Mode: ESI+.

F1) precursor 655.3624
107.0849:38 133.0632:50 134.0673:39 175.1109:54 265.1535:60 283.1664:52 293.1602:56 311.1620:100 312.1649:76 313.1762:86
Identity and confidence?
By mass alone: 107.0849 C8H11+. No formula scored well. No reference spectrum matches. RT 507 s.

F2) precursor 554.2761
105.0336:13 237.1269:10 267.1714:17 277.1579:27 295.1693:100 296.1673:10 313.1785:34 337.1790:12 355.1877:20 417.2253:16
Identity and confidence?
C31H40NO8+; most likely C31H36O8 as [M+NH4]+. No structure assigned. RT 473 s.
Assigned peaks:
m/z 105.0336 C7H5O+
m/z 237.1269 C17H17O+
m/z 277.1579 C20H21O+
m/z 295.1693 C20H23O2+
m/z 313.1785 C20H25O3+
m/z 337.1790 C22H25O3+
m/z 355.1877 C22H27O4+
m/z 417.2253 C24H33O6+

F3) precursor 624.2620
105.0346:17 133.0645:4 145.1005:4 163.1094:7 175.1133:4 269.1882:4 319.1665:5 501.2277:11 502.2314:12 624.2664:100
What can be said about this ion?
By mass alone: 145.1005 C11H13+. No formula scored well. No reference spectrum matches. RT 518 s.

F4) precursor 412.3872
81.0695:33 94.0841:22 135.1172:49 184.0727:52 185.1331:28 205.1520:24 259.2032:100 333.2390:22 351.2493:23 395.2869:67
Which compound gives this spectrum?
By mass alone: 135.1172 C10H15+, 81.0695 C6H9+. No formula scored well. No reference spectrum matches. RT 526 s.

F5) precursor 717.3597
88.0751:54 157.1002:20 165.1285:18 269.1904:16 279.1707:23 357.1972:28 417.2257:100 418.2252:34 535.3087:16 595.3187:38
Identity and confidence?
Ion formula probably C37H53N2O12+. Another ion of the same compound would help confirm this. RT 463 s.
Assigned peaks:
m/z 88.0751 C4H10NO+
m/z 157.1002 C12H13+
m/z 269.1904 C19H25O+
m/z 279.1707 C15H23N2O3+
m/z 417.2257 C24H33O6+
m/z 418.2252 C16H36NO11+
m/z 535.3087 C26H47O11+
m/z 595.3187 C30H47N2O10+

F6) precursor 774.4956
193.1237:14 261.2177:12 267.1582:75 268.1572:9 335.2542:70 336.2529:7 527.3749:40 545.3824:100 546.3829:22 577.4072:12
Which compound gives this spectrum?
Ion formula probably C40H72NO13+. RT 472 s.

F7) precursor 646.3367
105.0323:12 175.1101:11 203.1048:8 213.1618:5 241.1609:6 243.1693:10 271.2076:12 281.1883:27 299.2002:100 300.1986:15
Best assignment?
Ion formula probably C38H48NO8+. RT 509 s.
Assigned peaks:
m/z 105.0323 C7H5O+
m/z 175.1101 C12H15O+
m/z 203.1048 C13H15O2+
m/z 213.1618 C16H21+
m/z 281.1883 C20H25O+
m/z 299.2002 C20H27O2+

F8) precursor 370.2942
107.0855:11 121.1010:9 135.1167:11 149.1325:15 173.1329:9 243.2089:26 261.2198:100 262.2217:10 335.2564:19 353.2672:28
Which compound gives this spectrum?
C21H40NO4+; most likely C21H36O4 as [M+NH4]+. No structure assigned. RT 448 s.
Assigned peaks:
m/z 107.0855 C8H11+
m/z 135.1167 C10H15+
m/z 149.1325 C11H17+
m/z 173.1329 C13H17+
m/z 243.2089 C18H27+
m/z 261.2198 C18H29O+
m/z 335.2564 C21H35O3+ (loss of H2O + NH3)
m/z 353.2672 C21H37O4+ (loss of NH3)

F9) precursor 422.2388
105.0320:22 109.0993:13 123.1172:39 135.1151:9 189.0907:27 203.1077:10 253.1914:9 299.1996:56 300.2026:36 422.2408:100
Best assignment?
Ion formula probably C27H33O4+. What was isolated is the M+1 isotope of that ion. RT 512 s.

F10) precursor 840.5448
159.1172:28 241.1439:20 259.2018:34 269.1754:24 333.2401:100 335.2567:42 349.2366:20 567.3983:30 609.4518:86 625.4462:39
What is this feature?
By mass alone: 159.1172 C12H15+. No formula scored well. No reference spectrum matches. RT 516 s.

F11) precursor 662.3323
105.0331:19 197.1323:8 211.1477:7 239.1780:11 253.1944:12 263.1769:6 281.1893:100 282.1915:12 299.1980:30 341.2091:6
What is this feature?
Tentative formulas, best first: C38H48NO9+, score 0.24. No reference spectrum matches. RT 511 s.

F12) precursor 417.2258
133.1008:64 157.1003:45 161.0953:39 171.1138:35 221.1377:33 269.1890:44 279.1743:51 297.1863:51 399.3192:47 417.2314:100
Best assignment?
By mass alone: 157.1003 C12H13+. No formula scored well. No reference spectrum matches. RT 479 s.

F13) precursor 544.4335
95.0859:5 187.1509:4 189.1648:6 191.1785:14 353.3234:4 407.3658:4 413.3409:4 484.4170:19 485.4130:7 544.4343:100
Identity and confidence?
Ion formula probably C34H58NO4+. RT 514 s.

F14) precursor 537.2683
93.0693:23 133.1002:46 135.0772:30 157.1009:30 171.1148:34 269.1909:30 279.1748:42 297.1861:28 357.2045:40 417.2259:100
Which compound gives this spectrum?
Ion formula probably C28H41O10+. RT 462 s.
Assigned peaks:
m/z 93.0693 C7H9+
m/z 157.1009 C12H13+
m/z 279.1748 C20H23O+
m/z 357.2045 C22H29O4+
m/z 417.2259 C24H33O6+

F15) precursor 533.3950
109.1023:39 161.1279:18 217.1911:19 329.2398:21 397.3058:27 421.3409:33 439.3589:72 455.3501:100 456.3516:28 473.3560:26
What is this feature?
No formula scored well. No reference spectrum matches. RT 504 s.

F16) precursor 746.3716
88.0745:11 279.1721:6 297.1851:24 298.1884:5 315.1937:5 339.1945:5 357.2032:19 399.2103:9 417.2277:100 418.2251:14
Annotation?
Ion formula probably C39H56NO13+. RT 503 s.
Assigned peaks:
m/z 279.1721 C20H23O+
m/z 297.1851 C20H25O2+
m/z 315.1937 C20H27O3+
m/z 339.1945 C22H27O3+
m/z 357.2032 C22H29O4+
m/z 399.2103 C31H27+
m/z 418.2251 C16H36NO11+

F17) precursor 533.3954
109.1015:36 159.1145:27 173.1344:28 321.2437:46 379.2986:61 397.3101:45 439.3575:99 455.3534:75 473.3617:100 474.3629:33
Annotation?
By mass alone: 109.1015 C8H13+. No formula scored well. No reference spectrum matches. RT 460 s.

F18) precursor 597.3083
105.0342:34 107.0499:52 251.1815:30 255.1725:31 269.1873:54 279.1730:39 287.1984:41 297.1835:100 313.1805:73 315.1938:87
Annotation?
No formula scored well. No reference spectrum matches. RT 475 s.

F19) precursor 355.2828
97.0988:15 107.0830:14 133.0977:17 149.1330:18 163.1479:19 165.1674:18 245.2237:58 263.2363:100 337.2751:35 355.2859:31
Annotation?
By mass alone: 163.1479 C12H19+. No formula scored well. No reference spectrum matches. RT 517 s.

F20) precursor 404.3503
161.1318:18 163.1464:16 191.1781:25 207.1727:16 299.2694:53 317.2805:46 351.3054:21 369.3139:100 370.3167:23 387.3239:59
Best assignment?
C26H46NO2+; most likely C26H42O2 as [M+NH4]+. No structure assigned. RT 533 s.
Possible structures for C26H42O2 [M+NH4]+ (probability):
0.05 CC(=O)C1(C)CCC2(C)C(CCC3C4(C)CCC(=O)C(C)(C)C4CCC32C)C1
0.05 CCCC(=O)C1CCC2(C)C1CCC1C3(C)CCC(=O)C(C)(C)C3CCC12C (in silico)
0.04 CCC(=O)CCC(C)C1CCC2C3CC=C4CC(O)CCC4(C)C3CCC12C
0.03 CC1(C)C(=O)CCC2(C)C1CCC1(C)C2CCC2C3CCCC3(O)CCC21C
0.03 CC(=O)CCC(C)C1CCC2C3C(C)CC4CC(=O)CCC4(C)C3CCC12C
0.80 other
Assigned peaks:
m/z 161.1318 C12H17+
m/z 191.1781 C14H23+
m/z 207.1727 C14H23O+
m/z 351.3054 C26H39+ (loss of 2 H2O + NH3)
m/z 369.3139 C26H41O+ (loss of H2O + NH3)
m/z 387.3239 C26H43O2+ (loss of NH3)

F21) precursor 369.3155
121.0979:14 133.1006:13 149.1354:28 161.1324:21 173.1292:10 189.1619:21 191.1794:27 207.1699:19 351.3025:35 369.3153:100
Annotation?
Ion formula probably C26H41O+. Another ion of the same compound would help confirm this. RT 531 s.

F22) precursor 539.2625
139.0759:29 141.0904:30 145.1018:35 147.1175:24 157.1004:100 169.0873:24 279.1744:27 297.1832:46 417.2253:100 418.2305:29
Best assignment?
By mass alone: 157.1004 C12H13+, 139.0759 C8H11O2+. No formula scored well. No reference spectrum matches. RT 502 s.

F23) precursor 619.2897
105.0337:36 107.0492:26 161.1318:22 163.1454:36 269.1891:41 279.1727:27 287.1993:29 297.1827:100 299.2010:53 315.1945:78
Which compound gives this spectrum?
Ion formula probably C34H44NaO9+. Another ion of the same compound would help confirm this. RT 465 s.
Assigned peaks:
m/z 105.0337 C7H5O+
m/z 107.0492 C7H7O+
m/z 161.1318 C12H17+
m/z 269.1891 C19H25O+
m/z 287.1993 C19H27O2+
m/z 299.2010 C20H27O2+
m/z 315.1945 C20H27O3+

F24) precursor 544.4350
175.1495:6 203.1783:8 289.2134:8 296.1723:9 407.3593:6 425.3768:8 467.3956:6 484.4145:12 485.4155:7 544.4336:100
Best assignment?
Neutral losses: C2H4O2 to 484.4145. No formula scored well. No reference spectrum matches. RT 535 s.

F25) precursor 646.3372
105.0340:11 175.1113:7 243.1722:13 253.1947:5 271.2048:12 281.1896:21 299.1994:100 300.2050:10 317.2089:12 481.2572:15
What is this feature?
Ion formula probably C38H48NO8+. RT 480 s.
Assigned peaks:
m/z 105.0340 C7H5O+
m/z 175.1113 C12H15O+
m/z 243.1722 C17H23O+
m/z 253.1947 C19H25+
m/z 271.2048 C19H27O+
m/z 281.1896 C20H25O+
m/z 299.1994 C20H27O2+
m/z 317.2089 C20H29O3+
m/z 481.2572 C29H37O6+

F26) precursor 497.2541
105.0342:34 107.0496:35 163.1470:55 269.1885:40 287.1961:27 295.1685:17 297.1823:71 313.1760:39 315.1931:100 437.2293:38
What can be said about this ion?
By mass alone: 163.1470 C12H19+, 107.0496 C7H7O+. No formula scored well. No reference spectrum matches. RT 505 s.

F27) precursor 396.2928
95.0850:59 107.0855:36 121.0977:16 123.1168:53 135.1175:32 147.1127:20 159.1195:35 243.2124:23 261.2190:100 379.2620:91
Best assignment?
By mass alone: 123.1168 C9H15+, 107.0855 C8H11+, 95.0850 C7H11+. No formula scored well. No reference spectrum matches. RT 455 s.

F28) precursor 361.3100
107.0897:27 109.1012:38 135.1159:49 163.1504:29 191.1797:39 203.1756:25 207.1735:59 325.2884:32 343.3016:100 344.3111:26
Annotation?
The ion is C24H41O2+. Another ion of the same compound would help confirm this. RT 482 s.

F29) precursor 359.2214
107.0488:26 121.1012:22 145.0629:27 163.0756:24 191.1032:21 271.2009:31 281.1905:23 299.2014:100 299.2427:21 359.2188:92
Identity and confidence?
The ion is C22H31O4+. RT 470 s.

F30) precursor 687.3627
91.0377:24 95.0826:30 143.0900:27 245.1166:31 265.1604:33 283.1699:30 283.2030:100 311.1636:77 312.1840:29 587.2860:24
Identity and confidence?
Ion formula probably C40H51N2O8+. Another ion of the same compound would help confirm this. RT 452 s.
Assigned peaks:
m/z 91.0377 C3H7O3+
m/z 245.1166 C15H17O3+
m/z 283.1699 C19H23O2+
m/z 283.2030 C20H27O+
m/z 311.1636 C20H23O3+
m/z 312.1840 C19H24N2O2+•

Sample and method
Source given for the study: eudicotyledons
Acquired on: Maxis II q-TOF
Preparation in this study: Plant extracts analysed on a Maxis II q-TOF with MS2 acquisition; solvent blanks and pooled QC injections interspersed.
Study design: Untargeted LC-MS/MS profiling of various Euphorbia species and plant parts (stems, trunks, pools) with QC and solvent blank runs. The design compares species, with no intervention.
Title: Various plant parts
Repository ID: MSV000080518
